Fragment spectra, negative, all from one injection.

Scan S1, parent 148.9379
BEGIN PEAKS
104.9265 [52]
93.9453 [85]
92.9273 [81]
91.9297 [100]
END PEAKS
Likely inorganic or metal-containing ion. This scan alone may not settle the call. Confidence 0.78. The spectrum may be mixed. Eluted at 2.0 min. CE 21.5.

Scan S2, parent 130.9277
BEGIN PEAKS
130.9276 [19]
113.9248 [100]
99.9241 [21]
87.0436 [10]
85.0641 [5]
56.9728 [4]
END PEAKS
Likely inorganic or metal-containing ion. Confidence 0.80. Eluted at 2.1 min. CE 21.5.

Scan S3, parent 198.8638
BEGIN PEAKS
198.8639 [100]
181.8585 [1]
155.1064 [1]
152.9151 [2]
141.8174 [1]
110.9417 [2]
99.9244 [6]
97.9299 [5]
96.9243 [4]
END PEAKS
Likely inorganic or metal-containing ion. Confidence 0.80. Eluted at 2.1 min. CE 21.5.

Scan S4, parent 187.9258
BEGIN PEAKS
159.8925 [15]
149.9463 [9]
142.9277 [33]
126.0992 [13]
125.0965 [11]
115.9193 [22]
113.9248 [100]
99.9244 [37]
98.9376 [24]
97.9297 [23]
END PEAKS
Likely inorganic or metal-containing ion. Confidence 0.80. Eluted at 2.0 min. CE 21.5.

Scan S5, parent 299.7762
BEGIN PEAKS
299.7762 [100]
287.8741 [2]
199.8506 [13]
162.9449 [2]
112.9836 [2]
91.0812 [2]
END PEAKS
Likely inorganic or metal-containing ion. Confidence 0.65. Eluted at 2.1 min. CE 21.5.

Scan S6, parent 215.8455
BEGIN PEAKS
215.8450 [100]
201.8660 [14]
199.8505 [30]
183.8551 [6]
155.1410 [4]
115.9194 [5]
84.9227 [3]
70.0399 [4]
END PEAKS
Likely inorganic or metal-containing ion. Confidence 0.80. Eluted at 2.0 min. CE 21.5.

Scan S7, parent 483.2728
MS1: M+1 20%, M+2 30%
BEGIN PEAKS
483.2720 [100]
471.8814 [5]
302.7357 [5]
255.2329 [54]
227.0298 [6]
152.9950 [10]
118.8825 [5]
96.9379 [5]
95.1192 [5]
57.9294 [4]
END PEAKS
Tentatively the lipid LPG 16:0 (C22H45O9P, [M-H]-). Confidence 0.51. Eluted at 2.1 min. CE 21.5.
Annotated peaks: 152.9950 = C3H6O5P-; 255.2329 = C16H31O2-; 483.2720 = precursor

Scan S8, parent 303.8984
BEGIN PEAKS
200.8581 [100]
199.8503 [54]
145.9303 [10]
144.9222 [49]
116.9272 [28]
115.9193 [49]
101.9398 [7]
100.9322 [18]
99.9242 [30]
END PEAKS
Likely inorganic or metal-containing ion. Confidence 0.80. Eluted at 2.0 min. CE 21.5.

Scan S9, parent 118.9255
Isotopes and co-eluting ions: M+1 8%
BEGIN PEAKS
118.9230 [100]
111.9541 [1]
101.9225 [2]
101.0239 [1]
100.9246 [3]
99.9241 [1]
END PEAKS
Likely inorganic or metal-containing ion. Confidence 0.65. Eluted at 2.1 min. CE 21.5.

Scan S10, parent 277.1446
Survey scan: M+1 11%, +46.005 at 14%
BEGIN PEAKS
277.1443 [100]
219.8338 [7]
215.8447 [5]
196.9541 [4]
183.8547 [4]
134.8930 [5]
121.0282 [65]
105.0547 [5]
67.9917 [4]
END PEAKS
Tentative composition C16H21O4-. Eluted at 2.1 min. CE 21.5.

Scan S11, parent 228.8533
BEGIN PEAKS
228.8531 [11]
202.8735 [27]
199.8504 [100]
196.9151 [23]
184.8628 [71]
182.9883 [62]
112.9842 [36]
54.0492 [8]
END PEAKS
Likely inorganic or metal-containing ion. Confidence 0.80. The spectrum may be mixed. Eluted at 2.0 min. CE 21.5.

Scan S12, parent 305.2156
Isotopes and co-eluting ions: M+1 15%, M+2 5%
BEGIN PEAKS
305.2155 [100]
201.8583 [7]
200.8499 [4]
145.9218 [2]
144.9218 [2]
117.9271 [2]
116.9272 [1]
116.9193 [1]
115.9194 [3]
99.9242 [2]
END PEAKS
Tentative composition C16H33O3S-. Eluted at 2.1 min. CE 21.5.

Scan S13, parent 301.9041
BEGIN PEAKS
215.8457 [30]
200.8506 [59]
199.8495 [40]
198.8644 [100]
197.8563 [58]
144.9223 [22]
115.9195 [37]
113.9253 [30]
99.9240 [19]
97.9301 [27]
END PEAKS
Likely inorganic or metal-containing ion. Confidence 0.80. Eluted at 2.1 min. CE 21.5.

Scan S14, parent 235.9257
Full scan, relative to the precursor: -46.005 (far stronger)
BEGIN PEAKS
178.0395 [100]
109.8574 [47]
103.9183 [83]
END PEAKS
Likely inorganic or metal-containing ion. This scan alone may not settle the call. Confidence 0.78. Eluted at 2.0 min. CE 21.5.

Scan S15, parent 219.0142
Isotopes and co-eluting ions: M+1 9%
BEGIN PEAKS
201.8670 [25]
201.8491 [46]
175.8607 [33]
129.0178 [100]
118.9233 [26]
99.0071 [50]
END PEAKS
Tentative composition C7H7O8-. This scan alone may not settle the call. Eluted at 2.0 min. CE 21.5.

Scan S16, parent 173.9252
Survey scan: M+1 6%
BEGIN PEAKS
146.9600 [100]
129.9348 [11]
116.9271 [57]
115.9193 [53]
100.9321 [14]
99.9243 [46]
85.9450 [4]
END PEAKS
Likely inorganic or metal-containing ion. Confidence 0.80. Eluted at 1.9 min. CE 21.5.

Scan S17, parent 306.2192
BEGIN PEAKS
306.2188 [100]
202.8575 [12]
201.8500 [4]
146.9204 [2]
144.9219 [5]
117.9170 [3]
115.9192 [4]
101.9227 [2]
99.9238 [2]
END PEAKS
The ion is C16H33O3S-. The selected precursor is its M+1 isotope peak. Eluted at 2.0 min. CE 21.5.

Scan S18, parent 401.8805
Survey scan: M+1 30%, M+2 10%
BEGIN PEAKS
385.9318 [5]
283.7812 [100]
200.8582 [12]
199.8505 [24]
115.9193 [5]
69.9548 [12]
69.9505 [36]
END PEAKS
Likely inorganic or metal-containing ion. Confidence 0.80. Eluted at 2.1 min. CE 21.5.

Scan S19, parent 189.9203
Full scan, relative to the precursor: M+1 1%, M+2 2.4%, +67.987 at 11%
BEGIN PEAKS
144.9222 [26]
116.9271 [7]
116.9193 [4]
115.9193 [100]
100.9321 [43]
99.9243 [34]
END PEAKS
Likely inorganic or metal-containing ion. Confidence 0.80. Eluted at 2.0 min. CE 21.5.

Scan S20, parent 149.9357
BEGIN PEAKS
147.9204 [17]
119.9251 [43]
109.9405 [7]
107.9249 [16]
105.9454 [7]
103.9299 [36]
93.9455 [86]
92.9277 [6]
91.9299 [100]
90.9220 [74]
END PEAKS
Likely inorganic or metal-containing ion. Confidence 0.80. Eluted at 2.1 min. CE 21.5.

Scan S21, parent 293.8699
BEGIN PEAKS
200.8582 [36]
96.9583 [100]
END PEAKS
Likely inorganic or metal-containing ion. This scan alone may not settle the call. Confidence 0.78. The spectrum may be mixed. Eluted at 2.0 min. CE 21.5.

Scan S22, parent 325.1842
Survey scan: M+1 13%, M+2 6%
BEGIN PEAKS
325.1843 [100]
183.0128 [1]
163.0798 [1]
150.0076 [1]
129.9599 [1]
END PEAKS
Ion C18H29O3S-, likely [M-H]- of C18H30O3S; structure open. Class: Benzene and substituted derivatives. This scan alone may not settle the call. Confidence 0.91. Eluted at 2.1 min. CE 21.5.
Annotated peaks: 163.0798 = C7H15O2S-; 183.0128 = C8H7O3S-; 325.1843 = precursor
Ranked candidates for C18H30O3S [M-H]-: 4-dodecan-3-ylbenzenesulfonic acid, CCCCCCCCCC(CC)c1ccc(S(=O)(=O)O)cc1: 0.15; Dodecylbenzenesulfonic acid, CCCCCCCCCCCCc1ccc(S(=O)(=O)O)cc1: 0.09; 2-dodecylbenzenesulfonic acid, CCCCCCCCCCCCc1ccccc1S(=O)(=O)O: 0.07; 4-dodecan-5-ylbenzenesulfonic acid, CCCCCCCC(CCCC)c1ccc(S(=O)(=O)O)cc1: 0.06; 4-dodecan-6-ylbenzenesulfonic acid, CCCCCCC(CCCCC)c1ccc(S(=O)(=O)O)cc1: 0.05; other: 0.58

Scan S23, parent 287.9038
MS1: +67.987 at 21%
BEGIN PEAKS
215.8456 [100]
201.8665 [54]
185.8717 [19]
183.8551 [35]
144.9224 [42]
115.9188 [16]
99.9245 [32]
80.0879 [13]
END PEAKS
Likely inorganic or metal-containing ion. Confidence 0.80. Eluted at 2.0 min. CE 21.5.

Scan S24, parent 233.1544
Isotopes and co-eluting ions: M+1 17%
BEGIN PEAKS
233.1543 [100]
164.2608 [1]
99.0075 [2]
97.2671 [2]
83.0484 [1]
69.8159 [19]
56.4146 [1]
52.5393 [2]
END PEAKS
Tentative composition C15H21O2-. Possibly formed in the source. Eluted at 2.1 min. CE 21.5.

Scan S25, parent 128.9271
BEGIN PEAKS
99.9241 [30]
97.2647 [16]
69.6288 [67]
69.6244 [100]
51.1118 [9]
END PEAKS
Likely inorganic or metal-containing ion. This scan alone may not settle the call. Confidence 0.78. The spectrum may be mixed. Eluted at 2.0 min. CE 21.5.

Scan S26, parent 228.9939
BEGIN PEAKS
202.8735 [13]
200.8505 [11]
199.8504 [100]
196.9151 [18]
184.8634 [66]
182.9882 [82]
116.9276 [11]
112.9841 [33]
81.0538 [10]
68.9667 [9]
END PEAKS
Likely inorganic or metal-containing ion. Confidence 0.80. The spectrum may be mixed. Eluted at 2.1 min. CE 21.5.

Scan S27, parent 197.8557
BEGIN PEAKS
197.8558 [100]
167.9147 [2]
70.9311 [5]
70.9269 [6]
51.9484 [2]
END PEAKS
Likely inorganic or metal-containing ion. Confidence 0.65. Eluted at 2.1 min. CE 21.5.

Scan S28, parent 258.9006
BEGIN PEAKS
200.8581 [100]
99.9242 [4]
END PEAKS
Likely inorganic or metal-containing ion. This scan alone may not settle the call. Confidence 0.78. Eluted at 2.1 min. CE 21.5.

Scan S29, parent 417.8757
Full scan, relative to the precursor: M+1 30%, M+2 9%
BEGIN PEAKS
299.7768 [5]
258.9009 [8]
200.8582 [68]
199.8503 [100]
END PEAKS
Likely inorganic or metal-containing ion. Confidence 0.80. Eluted at 2.1 min. CE 21.5.

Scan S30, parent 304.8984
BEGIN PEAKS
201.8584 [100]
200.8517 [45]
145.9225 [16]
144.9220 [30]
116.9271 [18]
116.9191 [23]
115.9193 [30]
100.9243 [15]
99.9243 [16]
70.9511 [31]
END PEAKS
Likely inorganic or metal-containing ion. Confidence 0.80. The spectrum may be mixed. Eluted at 2.0 min. CE 21.5.

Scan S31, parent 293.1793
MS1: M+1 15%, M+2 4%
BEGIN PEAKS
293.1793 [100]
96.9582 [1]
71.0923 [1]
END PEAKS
The ion is C14H29O4S-. This scan alone may not settle the call. Eluted at 2.0 min. CE 21.5.

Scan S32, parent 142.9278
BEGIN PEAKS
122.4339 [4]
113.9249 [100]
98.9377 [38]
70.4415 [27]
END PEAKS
Likely inorganic or metal-containing ion. This scan alone may not settle the call. Confidence 0.78. Eluted at 2.0 min. CE 21.5.

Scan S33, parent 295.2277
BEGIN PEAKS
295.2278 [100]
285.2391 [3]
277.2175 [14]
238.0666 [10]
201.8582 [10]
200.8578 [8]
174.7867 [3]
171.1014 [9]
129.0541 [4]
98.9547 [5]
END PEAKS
The ion is C18H31O3-. The spectrum may be mixed. Eluted at 2.0 min. CE 21.5.

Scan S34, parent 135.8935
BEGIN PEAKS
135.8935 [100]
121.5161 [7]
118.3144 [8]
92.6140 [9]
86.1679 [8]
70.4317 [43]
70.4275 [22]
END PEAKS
Likely inorganic or metal-containing ion. This scan alone may not settle the call. Confidence 0.78. Eluted at 2.1 min. CE 21.5.

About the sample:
Organism or sample type: Solanum lycopersicum
Instrument: Thermo Q Exactive Plus Orbitrap
Treatment: hypoxia (48 h waterlogging)
Method: C30 reversed phase, negative mode
Extract: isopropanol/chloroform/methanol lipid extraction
Strain: Moneymaker
Material: roots
This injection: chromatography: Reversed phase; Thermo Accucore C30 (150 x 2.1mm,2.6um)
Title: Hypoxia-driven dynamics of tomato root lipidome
